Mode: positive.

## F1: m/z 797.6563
184.0867 999; 185.0535 44; 737.5945 114 = C43H82N2O5P+ (loss of C3H8O); 738.7001 54; 779.7642 113
Assignment: A weak lead: SM 41:3;O2, C46H89N2O6P, [M+H]+. This scan alone may not settle the call. RT = 1302 s

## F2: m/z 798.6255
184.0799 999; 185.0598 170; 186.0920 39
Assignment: Ion formula probably C46H87NO7P+. The selected precursor is its M+2 isotope peak. RT = 1311 s

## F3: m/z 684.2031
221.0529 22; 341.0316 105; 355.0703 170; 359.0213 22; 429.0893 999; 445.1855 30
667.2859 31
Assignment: Reads as siloxane background ion. This scan alone may not settle the call. RT = 1314 s

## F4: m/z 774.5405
120.9662 86; 125.0001 29; 164.0085 105 = C2H8NNaO4P+; 184.0736 999; 185.0771 172; 186.0780 32
307.2996 46 = C21H39O+; 463.2224 70 = C23H37NaO6P+; 633.5233 126; 731.4993 123 = C41H73NaO7P+ (loss of C2H5N)
Assignment: Ion formula probably C43H78NNaO7P+. This scan alone may not settle the call. RT = 1319 s

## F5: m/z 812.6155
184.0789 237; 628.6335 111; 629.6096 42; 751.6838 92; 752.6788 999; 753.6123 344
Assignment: Ion formula probably C46H87NO8P+. Some main peaks are unassigned, so the spectrum may be mixed. RT = 1323 s

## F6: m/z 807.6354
146.9820 104 = C2H5NaO4P+; 584.5773 25; 602.5880 22; 624.5693 999; 748.5626 374 = C42H80NNaO6P+ (loss of C3H9N); 807.6359 33 = C45H89N2NaO6P+ (precursor)
Assignment: A weak lead: SM 40:2;O2, C45H89N2O6P, [M+Na]+. RT = 1341 s

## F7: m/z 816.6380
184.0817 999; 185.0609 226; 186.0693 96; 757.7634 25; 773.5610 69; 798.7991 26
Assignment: Ion formula probably C46H89NO8P+. The selected precursor is its M+2 isotope peak. RT = 1347 s

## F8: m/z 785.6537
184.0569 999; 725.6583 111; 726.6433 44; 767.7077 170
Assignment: Ion formula probably C45H90N2O6P+. This scan alone may not settle the call. Some main peaks are unassigned, so the spectrum may be mixed. RT = 1352 s

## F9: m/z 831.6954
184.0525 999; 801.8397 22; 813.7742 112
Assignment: C47H96N2O7P+; most likely C47H95N2O7P as [M+H]+. No structure assigned. This scan alone may not settle the call. RT = 1356 s

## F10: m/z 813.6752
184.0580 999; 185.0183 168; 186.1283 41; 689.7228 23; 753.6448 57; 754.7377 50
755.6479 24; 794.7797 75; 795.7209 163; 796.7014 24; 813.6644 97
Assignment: Ion formula probably C47H92N2O6P+. The selected precursor is its M+2 isotope peak. RT = 1357 s

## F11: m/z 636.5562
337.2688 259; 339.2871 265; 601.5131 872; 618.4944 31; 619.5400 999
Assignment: Ion formula probably C39H74NO5+. This scan alone may not settle the call. Some main peaks are unassigned, so the spectrum may be mixed. RT = 1361 s

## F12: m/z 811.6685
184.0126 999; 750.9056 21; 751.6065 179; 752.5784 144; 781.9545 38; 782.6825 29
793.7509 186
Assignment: Likely the lipid SM 42:3;O2 (C47H91N2O6P, [M+H]+). This scan alone may not settle the call. RT = 1361 s

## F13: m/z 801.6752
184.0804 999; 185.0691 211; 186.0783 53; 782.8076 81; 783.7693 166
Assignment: Ion formula probably C46H92N2O6P+. The selected precursor is its M+2 isotope peak. RT = 1361 s

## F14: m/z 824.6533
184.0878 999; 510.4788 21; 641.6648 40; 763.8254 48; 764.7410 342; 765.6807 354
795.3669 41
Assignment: Ion formula probably C48H91NO7P+. This scan alone may not settle the call. RT = 1361 s

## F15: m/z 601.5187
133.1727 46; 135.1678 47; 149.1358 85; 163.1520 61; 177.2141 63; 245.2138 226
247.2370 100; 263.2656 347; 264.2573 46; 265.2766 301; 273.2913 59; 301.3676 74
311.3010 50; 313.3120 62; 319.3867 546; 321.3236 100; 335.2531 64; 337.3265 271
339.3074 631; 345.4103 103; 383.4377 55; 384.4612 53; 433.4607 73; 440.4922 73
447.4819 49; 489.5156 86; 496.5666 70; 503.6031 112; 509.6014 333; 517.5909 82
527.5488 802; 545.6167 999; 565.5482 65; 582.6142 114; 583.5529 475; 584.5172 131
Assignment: Ion formula probably C39H69O4+. This scan alone may not settle the call. RT = 1363 s

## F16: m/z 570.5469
93.0698 55 = C7H9+; 95.0854 362 = C7H11+; 96.0919 37; 97.1014 88 = C7H13+; 98.1035 15; 102.1326 15
103.1388 21; 107.0856 54 = C8H11+; 109.1013 226 = C8H13+; 110.1078 25; 111.0806 19 = C7H11O+; 111.1174 55 = C8H15+
114.1322 14; 118.1611 14; 121.1014 190 = C9H13+; 122.1078 14; 123.1170 113 = C9H15+; 125.1331 23 = C9H17+
135.1171 182 = C10H15+; 136.1237 17; 137.1329 56 = C10H17+; 139.1118 24 = C9H15O+; 144.1768 17; 149.1328 82 = C11H17+
150.1391 14; 151.1486 32 = C11H19+; 153.1278 18 = C10H17O+; 158.1924 32; 163.1484 29 = C12H19+; 172.2080 31
207.2109 29 = C15H27+; 225.2219 166 = C15H29O+; 254.2865 100; 272.2969 181; 299.2582 24 = C18H35O3+; 570.5480 999 = C35H72NO4+ (precursor)
Assignment: Ion formula probably C35H72NO4+. This scan alone may not settle the call. RT = 1365 s

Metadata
Acquired on: LTQ Velos ETD
This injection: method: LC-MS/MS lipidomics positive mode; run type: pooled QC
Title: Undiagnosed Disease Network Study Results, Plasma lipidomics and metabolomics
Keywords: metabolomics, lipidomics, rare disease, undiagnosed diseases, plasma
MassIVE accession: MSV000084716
